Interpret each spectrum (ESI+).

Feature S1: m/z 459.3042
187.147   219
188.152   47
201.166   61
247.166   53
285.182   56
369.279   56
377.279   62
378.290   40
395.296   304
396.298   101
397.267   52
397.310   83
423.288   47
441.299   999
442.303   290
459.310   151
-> Ion formula probably C28H43O5+. This scan alone may not settle the call. Retention 332 s.
Assigned peaks: 187.147 C14H19+ | 201.166 C15H21+ | 285.182 C19H25O2+ (C9H18O3 lost) | 369.279 C25H37O2+ (C3H6O3 lost) | 395.296 C27H39O2+ (CH2O2 + H2O lost) | 397.310 C27H41O2+ (CH2O3 lost) | 423.288 C28H39O3+ (2 H2O lost) | 441.299 C28H41O4+ (H2O lost) | 459.310 C28H43O5+ precursor

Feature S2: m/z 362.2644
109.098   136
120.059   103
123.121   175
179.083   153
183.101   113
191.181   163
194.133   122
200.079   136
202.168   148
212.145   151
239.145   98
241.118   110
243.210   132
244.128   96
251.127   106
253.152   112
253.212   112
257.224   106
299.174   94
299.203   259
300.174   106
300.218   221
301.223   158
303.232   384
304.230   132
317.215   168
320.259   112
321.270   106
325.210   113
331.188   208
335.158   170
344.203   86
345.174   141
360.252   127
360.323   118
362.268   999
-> Ion formula probably C22H36NO3+. This scan alone may not settle the call. Retention 335 s.

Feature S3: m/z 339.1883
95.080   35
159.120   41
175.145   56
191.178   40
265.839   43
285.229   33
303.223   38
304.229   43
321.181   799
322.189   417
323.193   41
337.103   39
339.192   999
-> Candidate ion formulas, none certain: C17H27N2O5+ (52% of fragment height). Retention 335 s.

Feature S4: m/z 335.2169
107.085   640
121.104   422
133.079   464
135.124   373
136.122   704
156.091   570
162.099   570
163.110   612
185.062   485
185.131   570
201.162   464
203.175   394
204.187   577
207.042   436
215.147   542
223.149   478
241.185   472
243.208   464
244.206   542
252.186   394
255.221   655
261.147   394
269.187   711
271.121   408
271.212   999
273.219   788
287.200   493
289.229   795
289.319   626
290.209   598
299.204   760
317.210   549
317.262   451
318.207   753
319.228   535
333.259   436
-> Losses from the precursor: C5H8O4 to 203.175. Retention 330 s.

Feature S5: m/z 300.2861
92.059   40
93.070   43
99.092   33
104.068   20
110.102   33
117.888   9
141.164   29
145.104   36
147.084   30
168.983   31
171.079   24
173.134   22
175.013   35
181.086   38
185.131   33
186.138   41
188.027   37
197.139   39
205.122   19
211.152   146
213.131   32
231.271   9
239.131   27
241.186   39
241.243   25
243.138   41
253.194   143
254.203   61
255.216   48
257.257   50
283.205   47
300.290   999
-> Ion formula probably C18H38NO2+. This scan alone may not settle the call. Retention 332 s.

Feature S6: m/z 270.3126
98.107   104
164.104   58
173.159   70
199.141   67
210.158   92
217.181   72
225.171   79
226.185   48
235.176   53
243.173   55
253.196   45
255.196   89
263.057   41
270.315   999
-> Ion formula probably C18H40N+. This scan alone may not settle the call. Retention 335 s.

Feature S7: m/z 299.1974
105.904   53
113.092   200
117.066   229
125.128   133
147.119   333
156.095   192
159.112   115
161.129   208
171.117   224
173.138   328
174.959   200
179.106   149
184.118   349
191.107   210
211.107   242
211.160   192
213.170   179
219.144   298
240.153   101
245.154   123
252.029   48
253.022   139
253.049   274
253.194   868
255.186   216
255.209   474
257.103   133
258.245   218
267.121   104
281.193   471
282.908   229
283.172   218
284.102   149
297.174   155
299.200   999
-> Ion formula probably C20H27O2+. This scan alone may not settle the call. Retention 336 s.

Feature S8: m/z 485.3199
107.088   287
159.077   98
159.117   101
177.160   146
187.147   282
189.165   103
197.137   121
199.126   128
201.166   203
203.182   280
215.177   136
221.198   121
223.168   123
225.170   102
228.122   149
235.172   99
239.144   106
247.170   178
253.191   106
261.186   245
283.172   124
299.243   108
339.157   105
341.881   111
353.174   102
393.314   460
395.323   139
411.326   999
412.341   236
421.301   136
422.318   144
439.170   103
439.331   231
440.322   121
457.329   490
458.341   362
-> Ion formula C30H45O5+; adduct and structure open. This scan alone may not settle the call. Retention 328 s.
Assigned peaks: 159.117 C12H15+ | 187.147 C14H19+ | 189.165 C14H21+ | 201.166 C15H21+ | 215.177 C16H23+ | 223.168 C14H23O2+ | 239.144 C17H19O+ | 247.170 C16H23O2+ | 261.186 C17H25O2+ | 283.172 C19H23O2+ | 393.314 C28H41O+ (C2H4O4 lost) | 411.326 C28H43O2+ (C2H2O3 lost) | 457.329 C29H45O4+ (CO lost)

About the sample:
Organism or sample type: Homo sapiens
Mass spectrometer: maXis
Preparation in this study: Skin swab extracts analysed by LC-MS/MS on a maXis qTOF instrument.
Run details: material: skin swab extract
Project: skin swabs
Repository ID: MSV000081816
